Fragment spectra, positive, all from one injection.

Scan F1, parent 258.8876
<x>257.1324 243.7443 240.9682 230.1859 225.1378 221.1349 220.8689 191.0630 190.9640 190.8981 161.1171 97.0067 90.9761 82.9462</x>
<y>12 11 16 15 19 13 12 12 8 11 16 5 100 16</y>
Reads as inorganic or metal-containing ion. This scan alone may not settle the call. Confidence 0.77. RT 9.7 min.

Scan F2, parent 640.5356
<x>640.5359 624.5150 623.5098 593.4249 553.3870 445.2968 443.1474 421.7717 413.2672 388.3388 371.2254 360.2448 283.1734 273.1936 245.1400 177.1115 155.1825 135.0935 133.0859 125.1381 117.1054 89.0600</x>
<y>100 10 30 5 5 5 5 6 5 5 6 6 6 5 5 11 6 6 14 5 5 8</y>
Likely formula C34H70O9 ([M+NH4]+, ion C34H74NO9+). RT 8.8 min.

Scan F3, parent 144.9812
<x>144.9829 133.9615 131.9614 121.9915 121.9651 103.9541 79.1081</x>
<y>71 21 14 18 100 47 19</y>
Reads as inorganic or metal-containing ion. Confidence 0.80. RT 9.4 min.

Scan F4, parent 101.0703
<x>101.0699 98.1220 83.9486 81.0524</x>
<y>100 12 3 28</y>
Tentative composition C4H9N2O+. This scan alone may not settle the call. RT 9.6 min.

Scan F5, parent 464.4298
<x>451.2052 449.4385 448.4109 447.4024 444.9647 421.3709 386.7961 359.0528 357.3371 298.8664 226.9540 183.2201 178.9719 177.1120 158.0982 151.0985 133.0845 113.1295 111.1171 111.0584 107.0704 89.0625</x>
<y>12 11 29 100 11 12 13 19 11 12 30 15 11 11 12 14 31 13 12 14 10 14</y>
Tentative composition C26H58NO5+. Some main peaks are unassigned, so the spectrum may be mixed. RT 8.9 min.

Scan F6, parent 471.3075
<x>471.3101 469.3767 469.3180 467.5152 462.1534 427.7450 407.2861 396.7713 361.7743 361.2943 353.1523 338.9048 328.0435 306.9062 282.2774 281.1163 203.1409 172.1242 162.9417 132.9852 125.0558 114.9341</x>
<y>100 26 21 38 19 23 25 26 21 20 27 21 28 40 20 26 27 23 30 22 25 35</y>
Tentative composition C27H44NaO5+. Another ion of the same compound would help confirm this. Some main peaks are unassigned, so the spectrum may be mixed. RT 9.0 min.

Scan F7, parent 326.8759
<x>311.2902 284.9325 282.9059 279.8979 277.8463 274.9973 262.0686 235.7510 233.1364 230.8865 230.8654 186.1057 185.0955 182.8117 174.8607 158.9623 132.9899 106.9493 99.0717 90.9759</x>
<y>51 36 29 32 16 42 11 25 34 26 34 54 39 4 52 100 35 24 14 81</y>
Reads as inorganic or metal-containing ion. This scan alone may not settle the call. Confidence 0.76. RT 9.4 min.

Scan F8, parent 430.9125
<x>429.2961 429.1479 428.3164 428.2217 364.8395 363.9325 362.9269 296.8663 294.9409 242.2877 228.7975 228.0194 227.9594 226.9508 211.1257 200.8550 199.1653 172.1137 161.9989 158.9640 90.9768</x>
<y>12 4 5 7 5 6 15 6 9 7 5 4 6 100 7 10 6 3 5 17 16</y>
Reads as inorganic or metal-containing ion. Confidence 0.80. RT 9.9 min.

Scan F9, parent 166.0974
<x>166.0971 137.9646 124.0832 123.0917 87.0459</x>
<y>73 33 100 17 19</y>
Ion formula C8H12N3O+; adduct and structure open. This scan alone may not settle the call. RT 9.9 min.

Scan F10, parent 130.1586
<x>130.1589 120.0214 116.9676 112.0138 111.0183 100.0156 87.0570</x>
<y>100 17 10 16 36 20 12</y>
Ion formula C8H20N+; adduct and structure open. This scan alone may not settle the call. Some main peaks are unassigned, so the spectrum may be mixed. RT 9.5 min.

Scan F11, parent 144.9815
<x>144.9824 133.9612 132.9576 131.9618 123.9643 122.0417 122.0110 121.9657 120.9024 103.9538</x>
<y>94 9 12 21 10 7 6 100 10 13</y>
Reads as inorganic or metal-containing ion. Confidence 0.80. RT 9.9 min.

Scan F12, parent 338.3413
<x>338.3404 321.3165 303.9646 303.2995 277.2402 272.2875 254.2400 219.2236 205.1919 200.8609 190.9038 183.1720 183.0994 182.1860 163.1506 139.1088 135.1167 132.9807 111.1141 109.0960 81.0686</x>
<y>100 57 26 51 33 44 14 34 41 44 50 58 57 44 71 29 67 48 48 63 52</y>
Ion formula C22H44NO+; adduct and structure open. This scan alone may not settle the call. Some main peaks are unassigned, so the spectrum may be mixed. RT 8.7 min.

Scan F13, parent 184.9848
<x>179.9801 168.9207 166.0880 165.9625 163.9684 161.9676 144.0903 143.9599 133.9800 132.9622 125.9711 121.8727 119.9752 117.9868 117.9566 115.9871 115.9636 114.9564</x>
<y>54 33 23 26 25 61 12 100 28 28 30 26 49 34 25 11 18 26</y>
Reads as inorganic or metal-containing ion. This scan alone may not settle the call. Confidence 0.78. RT 9.7 min.

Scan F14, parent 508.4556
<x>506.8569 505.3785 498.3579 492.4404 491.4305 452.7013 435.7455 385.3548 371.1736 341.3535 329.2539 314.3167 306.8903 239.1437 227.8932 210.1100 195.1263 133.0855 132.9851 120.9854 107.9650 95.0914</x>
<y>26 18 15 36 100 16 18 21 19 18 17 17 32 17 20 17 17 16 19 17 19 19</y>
Ion formula C28H62NO6+; adduct and structure open. This scan alone may not settle the call. Some main peaks are unassigned, so the spectrum may be mixed. RT 8.9 min.

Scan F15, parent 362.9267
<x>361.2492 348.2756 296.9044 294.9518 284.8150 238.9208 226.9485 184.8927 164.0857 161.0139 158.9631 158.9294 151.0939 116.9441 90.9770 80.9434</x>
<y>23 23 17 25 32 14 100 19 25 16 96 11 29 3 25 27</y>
Reads as inorganic or metal-containing ion. This scan alone may not settle the call. Confidence 0.78. RT 9.8 min.

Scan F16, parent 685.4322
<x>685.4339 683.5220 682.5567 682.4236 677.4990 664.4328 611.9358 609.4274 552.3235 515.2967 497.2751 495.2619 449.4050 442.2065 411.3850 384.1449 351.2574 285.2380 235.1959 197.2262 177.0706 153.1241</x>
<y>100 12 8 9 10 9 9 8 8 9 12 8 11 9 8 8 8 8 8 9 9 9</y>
Tentative composition C42H63NaO4P+. Another ion of the same compound would help confirm this. RT 9.1 min.

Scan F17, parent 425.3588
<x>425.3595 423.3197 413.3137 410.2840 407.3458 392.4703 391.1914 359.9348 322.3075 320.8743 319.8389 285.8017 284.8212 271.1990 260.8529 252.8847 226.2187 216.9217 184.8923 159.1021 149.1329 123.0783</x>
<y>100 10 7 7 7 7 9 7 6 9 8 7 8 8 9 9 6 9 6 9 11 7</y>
Tentative composition C24H50NaO4+. Another ion of the same compound would help confirm this. RT 8.9 min.

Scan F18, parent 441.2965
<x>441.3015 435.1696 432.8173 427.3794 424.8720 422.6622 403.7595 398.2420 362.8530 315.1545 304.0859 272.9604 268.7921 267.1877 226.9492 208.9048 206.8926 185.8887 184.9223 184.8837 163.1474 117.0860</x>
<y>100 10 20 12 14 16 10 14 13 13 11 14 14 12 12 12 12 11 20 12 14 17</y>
Tentative composition C26H42NaO4+. Another ion of the same compound would help confirm this. Some main peaks are unassigned, so the spectrum may be mixed. RT 9.1 min.

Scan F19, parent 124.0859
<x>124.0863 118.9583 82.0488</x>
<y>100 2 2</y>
Ion formula C6H10N3+; adduct and structure open. This scan alone may not settle the call. RT 9.5 min.

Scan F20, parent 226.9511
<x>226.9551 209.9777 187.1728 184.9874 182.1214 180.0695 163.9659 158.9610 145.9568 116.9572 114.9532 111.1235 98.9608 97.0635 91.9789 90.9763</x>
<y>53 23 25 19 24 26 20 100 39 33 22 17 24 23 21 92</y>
Reads as inorganic or metal-containing ion. This scan alone may not settle the call. Confidence 0.78. RT 9.2 min.

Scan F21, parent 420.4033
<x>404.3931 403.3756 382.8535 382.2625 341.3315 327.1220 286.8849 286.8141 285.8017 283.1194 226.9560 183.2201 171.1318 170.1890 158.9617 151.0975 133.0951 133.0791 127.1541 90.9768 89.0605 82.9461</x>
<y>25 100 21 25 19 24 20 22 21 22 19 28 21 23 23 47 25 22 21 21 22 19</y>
Tentative composition C24H54NO4+. This scan alone may not settle the call. Some main peaks are unassigned, so the spectrum may be mixed. RT 8.9 min.

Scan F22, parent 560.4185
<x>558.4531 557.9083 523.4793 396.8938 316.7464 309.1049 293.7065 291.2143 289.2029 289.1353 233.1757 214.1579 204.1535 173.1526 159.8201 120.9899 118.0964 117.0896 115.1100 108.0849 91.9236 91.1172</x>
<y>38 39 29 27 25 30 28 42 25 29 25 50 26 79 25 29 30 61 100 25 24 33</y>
By mass alone: 118.0964 C4H12N3O+. RT 9.0 min.

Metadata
Species: Homo sapiens
Instrument: maXis
Material: skin swab, Arm
Treatment: personal products resumed
Method: C18 positive ESI, maXis Q-TOF
Time: week 9
Clinical group: healthy
Title: BP-Microbiome Skin samples 12 volunteers
